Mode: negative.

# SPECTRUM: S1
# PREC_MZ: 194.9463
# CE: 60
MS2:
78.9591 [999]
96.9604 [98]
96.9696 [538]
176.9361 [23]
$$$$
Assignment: Likely inorganic or metal-containing ion. Estimated probability 0.80. tR 825 s.

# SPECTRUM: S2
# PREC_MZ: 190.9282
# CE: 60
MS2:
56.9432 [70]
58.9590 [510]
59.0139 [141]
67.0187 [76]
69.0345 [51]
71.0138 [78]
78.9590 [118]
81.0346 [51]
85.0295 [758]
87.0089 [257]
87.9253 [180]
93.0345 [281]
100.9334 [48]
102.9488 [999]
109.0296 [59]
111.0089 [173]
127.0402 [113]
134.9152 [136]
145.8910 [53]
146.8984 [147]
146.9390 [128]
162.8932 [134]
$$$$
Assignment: Likely inorganic or metal-containing ion. A better scan would help confirm this. Estimated probability 0.78. The spectrum may be mixed. tR 830 s.

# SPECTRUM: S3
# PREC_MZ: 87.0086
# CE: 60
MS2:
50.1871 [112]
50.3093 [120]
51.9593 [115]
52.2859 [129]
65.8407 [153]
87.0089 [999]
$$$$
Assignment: The ion is C3H3O3-. Possibly formed in the source. tR 834 s.

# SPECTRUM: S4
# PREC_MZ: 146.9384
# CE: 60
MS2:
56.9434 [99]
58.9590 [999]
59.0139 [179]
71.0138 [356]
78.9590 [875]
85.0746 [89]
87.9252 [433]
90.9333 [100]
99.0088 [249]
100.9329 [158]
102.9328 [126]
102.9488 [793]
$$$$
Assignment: Likely inorganic or metal-containing ion. Estimated probability 0.80. tR 838 s.

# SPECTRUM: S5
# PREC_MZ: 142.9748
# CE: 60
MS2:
62.9115 [22]
71.0142 [28]
75.0089 [50]
78.9591 [999] = O3P- (loss of CH2O2 + H2O)
96.9697 [475] = H2O4P- (loss of CH2O2)
98.9392 [29]
98.9571 [25]
114.9517 [115]
$$$$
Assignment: Tentative composition CH4O6P-. Estimated probability 0.87. tR 847 s.

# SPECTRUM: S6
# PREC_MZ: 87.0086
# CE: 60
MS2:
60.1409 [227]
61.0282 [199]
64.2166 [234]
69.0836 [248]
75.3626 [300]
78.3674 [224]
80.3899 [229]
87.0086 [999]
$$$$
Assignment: The ion is C3H3O3-. Possibly formed in the source. Some main peaks are unassigned, so the spectrum may be mixed. tR 858 s.

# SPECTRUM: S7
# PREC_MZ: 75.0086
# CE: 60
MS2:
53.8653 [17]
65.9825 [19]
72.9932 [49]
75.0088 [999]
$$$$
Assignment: The ion is C2H3O3-. tR 860 s.

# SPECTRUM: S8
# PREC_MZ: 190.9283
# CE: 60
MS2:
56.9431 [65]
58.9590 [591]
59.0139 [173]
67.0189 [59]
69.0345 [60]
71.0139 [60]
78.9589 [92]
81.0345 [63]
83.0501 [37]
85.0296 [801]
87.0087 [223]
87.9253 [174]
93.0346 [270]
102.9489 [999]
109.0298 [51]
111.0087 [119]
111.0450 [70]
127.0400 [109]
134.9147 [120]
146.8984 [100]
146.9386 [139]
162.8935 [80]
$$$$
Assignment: Likely inorganic or metal-containing ion. A better scan would help confirm this. Estimated probability 0.78. The spectrum may be mixed. tR 866 s.

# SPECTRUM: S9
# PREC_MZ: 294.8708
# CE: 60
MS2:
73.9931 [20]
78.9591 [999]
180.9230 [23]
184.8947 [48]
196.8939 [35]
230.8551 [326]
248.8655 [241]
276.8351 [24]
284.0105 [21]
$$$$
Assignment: Likely inorganic or metal-containing ion. Estimated probability 0.80. tR 869 s.

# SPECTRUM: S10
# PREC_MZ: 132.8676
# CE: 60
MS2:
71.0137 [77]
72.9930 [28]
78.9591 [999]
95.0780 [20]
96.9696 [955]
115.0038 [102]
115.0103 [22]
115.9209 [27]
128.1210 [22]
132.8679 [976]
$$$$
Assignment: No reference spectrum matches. No confident formula. The spectrum may be mixed. tR 872 s.

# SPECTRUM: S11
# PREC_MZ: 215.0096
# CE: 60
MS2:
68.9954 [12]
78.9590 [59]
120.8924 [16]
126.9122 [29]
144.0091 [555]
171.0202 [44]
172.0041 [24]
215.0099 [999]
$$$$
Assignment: Tentative composition C10H3N2O4-. This spectrum alone may not be enough to confirm it. Estimated probability 0.84. tR 875 s.
Candidates for C10H4N2O4 [M-H]-, with the chance of each: pyrrolo[3,4-f]isoindole-1,3,5,7-tetrone, O=c1[nH]c(=O)c2cc3c(=O)[nH]c(=O)c3cc12: 0.31; pyrrolo[3,4-e]isoindole-1,3,6,8-tetrone, O=c1[nH]c(=O)c2c1ccc1c(=O)[nH]c(=O)c12: 0.06; [1,3]oxazino[4,5-g][3,1]benzoxazine-4,9-dione, O=c1ocnc2cc3c(=O)ocnc3cc12: 0.04; 3,5-diiminofuro[3,4-f][2]benzofuran-1,7-dione, N=c1oc(=O)c2cc3c(=O)oc(=N)c3cc12: 0.04; not listed: 0.55

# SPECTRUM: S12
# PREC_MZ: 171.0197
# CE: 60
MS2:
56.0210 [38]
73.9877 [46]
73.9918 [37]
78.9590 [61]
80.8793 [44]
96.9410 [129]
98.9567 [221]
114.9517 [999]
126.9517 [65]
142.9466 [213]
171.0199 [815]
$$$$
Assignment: Likely inorganic or metal-containing ion. Estimated probability 0.80. tR 875 s.

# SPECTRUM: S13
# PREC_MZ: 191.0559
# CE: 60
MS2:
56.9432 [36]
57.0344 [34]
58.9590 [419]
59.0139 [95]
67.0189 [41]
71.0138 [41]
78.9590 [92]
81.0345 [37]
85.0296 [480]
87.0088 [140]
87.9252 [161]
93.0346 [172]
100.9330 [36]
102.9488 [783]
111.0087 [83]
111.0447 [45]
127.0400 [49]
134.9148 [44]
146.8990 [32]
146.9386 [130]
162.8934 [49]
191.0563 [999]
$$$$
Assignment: The ion is C7H11O6-. tR 883 s.

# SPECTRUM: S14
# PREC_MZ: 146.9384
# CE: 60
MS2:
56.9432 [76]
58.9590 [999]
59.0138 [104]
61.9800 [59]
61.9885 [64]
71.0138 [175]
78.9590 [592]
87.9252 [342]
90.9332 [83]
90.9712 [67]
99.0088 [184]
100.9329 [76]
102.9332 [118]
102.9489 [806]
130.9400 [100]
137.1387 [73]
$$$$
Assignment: Likely inorganic or metal-containing ion. Estimated probability 0.80. tR 885 s.

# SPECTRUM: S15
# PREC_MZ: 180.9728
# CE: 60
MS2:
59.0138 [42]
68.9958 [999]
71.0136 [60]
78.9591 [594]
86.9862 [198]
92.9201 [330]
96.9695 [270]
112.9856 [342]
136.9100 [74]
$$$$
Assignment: Likely inorganic or metal-containing ion. Estimated probability 0.80. tR 889 s.

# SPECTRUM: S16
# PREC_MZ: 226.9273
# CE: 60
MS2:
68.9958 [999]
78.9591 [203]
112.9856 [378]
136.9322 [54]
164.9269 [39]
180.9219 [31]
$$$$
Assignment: Likely inorganic or metal-containing ion. Estimated probability 0.80. The spectrum may be mixed. tR 893 s.

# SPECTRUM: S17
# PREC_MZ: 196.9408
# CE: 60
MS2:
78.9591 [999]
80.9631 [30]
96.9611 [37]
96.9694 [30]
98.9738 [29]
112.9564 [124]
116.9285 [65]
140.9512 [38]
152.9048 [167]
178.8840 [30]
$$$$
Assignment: Likely inorganic or metal-containing ion. Estimated probability 0.80. The spectrum may be mixed. tR 895 s.

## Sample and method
MS platform: Thermo Q Exactive Orbitrap
Preparation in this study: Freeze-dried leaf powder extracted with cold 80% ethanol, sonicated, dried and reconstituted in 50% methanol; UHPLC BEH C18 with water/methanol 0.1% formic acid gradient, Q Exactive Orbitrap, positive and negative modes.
Run details: method: negative mode; run type: pooled QC; chromatography: Reversed phase; ACQUITY UPLC BEH C18 (100 x 2.1mm,1.7um); material: Plant
Study: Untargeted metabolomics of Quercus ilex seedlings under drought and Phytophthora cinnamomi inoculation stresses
